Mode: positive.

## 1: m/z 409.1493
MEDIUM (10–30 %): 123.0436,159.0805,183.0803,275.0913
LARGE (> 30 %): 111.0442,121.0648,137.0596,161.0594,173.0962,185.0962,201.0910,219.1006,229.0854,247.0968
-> By mass alone: 159.0805 C11H11O+, 121.0648 C8H9O+, 111.0442 C6H7O2+. It comes off at 1.4 min.

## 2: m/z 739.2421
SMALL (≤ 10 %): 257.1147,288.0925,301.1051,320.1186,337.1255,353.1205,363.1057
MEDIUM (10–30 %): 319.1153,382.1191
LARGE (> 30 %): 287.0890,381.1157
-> Not annotated. It comes off at 1.5 min.

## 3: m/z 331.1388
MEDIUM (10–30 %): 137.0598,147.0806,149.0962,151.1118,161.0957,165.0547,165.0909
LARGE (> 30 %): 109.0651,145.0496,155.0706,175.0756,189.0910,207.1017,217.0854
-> By mass alone: 155.0706 C8H11O3+, 151.1118 C10H15O+, 149.0962 C10H13O+, 145.0496 C6H9O4+, 109.0651 C7H9O+. It comes off at 1.5 min.

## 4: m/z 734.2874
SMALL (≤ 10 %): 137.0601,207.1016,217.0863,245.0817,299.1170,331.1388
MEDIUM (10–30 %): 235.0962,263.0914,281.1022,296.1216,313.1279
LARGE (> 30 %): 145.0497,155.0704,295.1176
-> By mass alone: 155.0704 C8H11O3+, 145.0497 C6H9O4+, 137.0601 C8H9O2+. It comes off at 1.5 min.

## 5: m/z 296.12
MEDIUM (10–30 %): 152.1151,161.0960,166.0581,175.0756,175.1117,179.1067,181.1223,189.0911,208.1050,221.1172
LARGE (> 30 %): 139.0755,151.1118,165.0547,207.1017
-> Ion formula probably C15H19O6+. What was isolated is the M+1 isotope of that ion. Confidence 0.61. It comes off at 1.5 min.

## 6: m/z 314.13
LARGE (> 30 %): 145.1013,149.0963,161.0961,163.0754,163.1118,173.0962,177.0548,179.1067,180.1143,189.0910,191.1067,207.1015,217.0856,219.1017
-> Probably not a sample metabolite as such: calcium adduct ion, CaC16H22N2O2+. Confidence 0.51. It comes off at 1.5 min.

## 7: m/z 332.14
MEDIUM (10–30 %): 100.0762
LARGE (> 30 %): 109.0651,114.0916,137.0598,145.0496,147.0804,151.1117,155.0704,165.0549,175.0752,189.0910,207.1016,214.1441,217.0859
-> By mass alone: 151.1117 C10H15O+, 147.0804 C10H11O+, 137.0598 C8H9O2+, 114.0916 C6H12NO+, 109.0651 C7H9O+, 100.0762 C5H10NO+. It comes off at 1.5 min.

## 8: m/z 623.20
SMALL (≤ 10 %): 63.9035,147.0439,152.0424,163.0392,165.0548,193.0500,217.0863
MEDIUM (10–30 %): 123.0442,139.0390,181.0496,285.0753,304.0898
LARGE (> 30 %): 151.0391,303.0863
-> By mass alone: 139.0390 C7H7O3+, 123.0442 C7H7O2+. It comes off at 1.5 min.

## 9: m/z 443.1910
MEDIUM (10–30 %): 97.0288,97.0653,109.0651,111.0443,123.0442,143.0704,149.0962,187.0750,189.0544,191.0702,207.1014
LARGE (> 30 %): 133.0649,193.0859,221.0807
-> By mass alone: 149.0962 C10H13O+, 143.0704 C7H11O3+, 123.0442 C7H7O2+, 111.0443 C6H7O2+, 109.0651 C7H9O+, 97.0653 C6H9O+, 97.0288 C5H5O2+. It comes off at 1.5 min.

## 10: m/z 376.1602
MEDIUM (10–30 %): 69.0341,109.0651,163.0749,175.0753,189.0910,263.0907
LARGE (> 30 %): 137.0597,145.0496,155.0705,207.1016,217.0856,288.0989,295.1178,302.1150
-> By mass alone: 155.0705 C8H11O3+, 145.0496 C6H9O4+, 109.0651 C7H9O+, 69.0341 C4H5O+. It comes off at 1.5 min.

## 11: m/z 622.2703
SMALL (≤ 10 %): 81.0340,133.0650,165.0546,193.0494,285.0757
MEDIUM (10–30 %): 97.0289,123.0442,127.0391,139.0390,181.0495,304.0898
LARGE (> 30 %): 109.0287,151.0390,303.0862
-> By mass alone: 151.0390 C8H7O3+, 139.0390 C7H7O3+, 127.0391 C6H7O3+, 123.0442 C7H7O2+, 109.0287 C6H5O2+, 97.0289 C5H5O2+, 81.0340 C5H5O+. It comes off at 1.5 min.

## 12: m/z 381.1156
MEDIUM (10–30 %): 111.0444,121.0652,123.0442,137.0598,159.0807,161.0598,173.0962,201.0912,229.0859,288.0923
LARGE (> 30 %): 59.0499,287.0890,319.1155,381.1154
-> By mass alone: 123.0442 C7H7O2+, 121.0652 C8H9O+, 111.0444 C6H7O2+. It comes off at 1.5 min.

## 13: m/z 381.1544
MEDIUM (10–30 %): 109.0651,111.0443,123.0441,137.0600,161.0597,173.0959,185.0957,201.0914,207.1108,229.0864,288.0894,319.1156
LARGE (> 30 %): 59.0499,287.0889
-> By mass alone: 173.0959 C12H13O+, 137.0600 C8H9O2+, 123.0441 C7H7O2+, 111.0443 C6H7O2+, 109.0651 C7H9O+. It comes off at 1.5 min.

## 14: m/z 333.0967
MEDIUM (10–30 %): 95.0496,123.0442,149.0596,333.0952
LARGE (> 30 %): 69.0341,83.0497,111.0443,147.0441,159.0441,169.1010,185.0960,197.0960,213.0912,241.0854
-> By mass alone: 169.1010 C13H13+, 123.0442 C7H7O2+, 111.0443 C6H7O2+, 95.0496 C6H7O+, 83.0497 C5H7O+. It comes off at 1.5 min.

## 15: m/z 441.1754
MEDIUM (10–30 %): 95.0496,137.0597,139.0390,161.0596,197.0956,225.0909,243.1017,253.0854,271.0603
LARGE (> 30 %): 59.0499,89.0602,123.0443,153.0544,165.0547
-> By mass alone: 153.0544 C8H9O3+, 139.0390 C7H7O3+, 123.0443 C7H7O2+, 95.0496 C6H7O+, 89.0602 C4H9O2+. It comes off at 1.5 min.

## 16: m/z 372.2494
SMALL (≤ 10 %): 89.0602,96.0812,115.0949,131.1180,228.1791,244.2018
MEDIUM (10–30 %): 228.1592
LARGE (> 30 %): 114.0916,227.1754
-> By mass alone: 131.1180 C6H15N2O+, 114.0916 C6H12NO+. It comes off at 1.6 min.

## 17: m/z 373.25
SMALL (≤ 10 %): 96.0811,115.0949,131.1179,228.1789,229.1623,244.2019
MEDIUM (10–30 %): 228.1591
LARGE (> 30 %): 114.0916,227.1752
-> By mass alone: 131.1179 C6H15N2O+, 114.0916 C6H12NO+. It comes off at 1.6 min.

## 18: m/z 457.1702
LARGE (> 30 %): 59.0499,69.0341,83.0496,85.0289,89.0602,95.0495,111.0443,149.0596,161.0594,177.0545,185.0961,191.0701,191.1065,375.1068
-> By mass alone: 111.0443 C6H7O2+, 95.0495 C6H7O+, 89.0602 C4H9O2+, 85.0289 C4H5O2+, 83.0496 C5H7O+. It comes off at 1.6 min.

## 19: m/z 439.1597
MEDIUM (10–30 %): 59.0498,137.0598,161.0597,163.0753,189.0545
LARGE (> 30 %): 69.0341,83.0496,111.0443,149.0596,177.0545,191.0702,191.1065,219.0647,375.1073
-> By mass alone: 111.0443 C6H7O2+, 83.0496 C5H7O+, 69.0341 C4H5O+. It comes off at 1.6 min.

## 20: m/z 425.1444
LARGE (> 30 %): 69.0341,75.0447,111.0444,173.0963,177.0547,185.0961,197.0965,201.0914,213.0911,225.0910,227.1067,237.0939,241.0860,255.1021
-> By mass alone: 111.0444 C6H7O2+. It comes off at 1.6 min.

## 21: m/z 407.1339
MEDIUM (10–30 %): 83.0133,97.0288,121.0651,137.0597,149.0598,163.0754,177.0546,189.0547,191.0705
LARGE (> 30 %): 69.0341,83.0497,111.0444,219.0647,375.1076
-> By mass alone: 121.0651 C8H9O+, 111.0444 C6H7O2+, 97.0288 C5H5O2+, 83.0497 C5H7O+, 83.0133 C4H3O2+. It comes off at 1.6 min.

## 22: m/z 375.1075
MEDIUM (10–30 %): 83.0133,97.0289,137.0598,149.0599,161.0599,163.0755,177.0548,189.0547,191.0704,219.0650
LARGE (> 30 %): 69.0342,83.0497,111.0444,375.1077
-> By mass alone: 111.0444 C6H7O2+, 97.0289 C5H5O2+, 83.0497 C5H7O+, 83.0133 C4H3O2+. It comes off at 1.6 min.

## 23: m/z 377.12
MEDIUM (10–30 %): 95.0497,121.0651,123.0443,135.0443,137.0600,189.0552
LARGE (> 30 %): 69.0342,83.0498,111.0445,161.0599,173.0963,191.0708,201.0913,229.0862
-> By mass alone: 137.0600 C8H9O2+, 123.0443 C7H7O2+, 121.0651 C8H9O+, 111.0445 C6H7O2+, 95.0497 C6H7O+. It comes off at 1.6 min.

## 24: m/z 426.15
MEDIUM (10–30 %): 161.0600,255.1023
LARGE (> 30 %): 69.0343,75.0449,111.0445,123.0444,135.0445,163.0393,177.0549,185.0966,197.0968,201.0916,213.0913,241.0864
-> By mass alone: 123.0444 C7H7O2+, 111.0445 C6H7O2+. It comes off at 1.6 min.

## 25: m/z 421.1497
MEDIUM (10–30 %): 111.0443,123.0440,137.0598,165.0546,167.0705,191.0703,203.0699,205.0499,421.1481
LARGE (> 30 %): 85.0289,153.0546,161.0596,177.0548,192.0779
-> By mass alone: 167.0705 C9H11O3+, 153.0546 C8H9O3+, 123.0440 C7H7O2+, 111.0443 C6H7O2+, 85.0289 C4H5O2+. It comes off at 1.6 min.

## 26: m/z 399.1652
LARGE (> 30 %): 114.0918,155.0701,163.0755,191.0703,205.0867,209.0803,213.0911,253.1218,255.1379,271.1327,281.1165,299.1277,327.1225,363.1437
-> By mass alone: 155.0701 C8H11O3+, 114.0918 C6H12NO+. It comes off at 1.6 min.

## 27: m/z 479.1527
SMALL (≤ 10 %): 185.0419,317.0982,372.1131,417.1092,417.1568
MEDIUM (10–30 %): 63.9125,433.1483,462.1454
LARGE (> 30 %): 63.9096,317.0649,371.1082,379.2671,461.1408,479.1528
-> No annotation. It comes off at 1.6 min.

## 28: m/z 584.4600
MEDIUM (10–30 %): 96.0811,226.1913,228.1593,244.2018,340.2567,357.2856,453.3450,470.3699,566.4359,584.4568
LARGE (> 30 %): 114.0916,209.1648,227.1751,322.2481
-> By mass alone: 114.0916 C6H12NO+, 96.0811 C6H10N+. It comes off at 1.6 min.

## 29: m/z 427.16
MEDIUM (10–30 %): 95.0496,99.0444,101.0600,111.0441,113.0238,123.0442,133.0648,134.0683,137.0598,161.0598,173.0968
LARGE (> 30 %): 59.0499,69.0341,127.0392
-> By mass alone: 133.0648 C9H9O+, 127.0392 C6H7O3+, 123.0442 C7H7O2+, 113.0238 C5H5O3+, 111.0441 C6H7O2+, 101.0600 C5H9O2+, 99.0444 C5H7O2+, 95.0496 C6H7O+. It comes off at 1.7 min.

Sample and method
Sample origin: Euphorbiaceae
Instrument: Q-Exactive Plus
Preparation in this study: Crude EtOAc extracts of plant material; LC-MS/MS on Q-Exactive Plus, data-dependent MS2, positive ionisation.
Material: plant crude extract
Extract: ethyl acetate
Setting: New Caledonia
Method: Q-Exactive Plus, ddMS2, positive mode
Project: New Caledonian Euphorbiaceae part2
Accession: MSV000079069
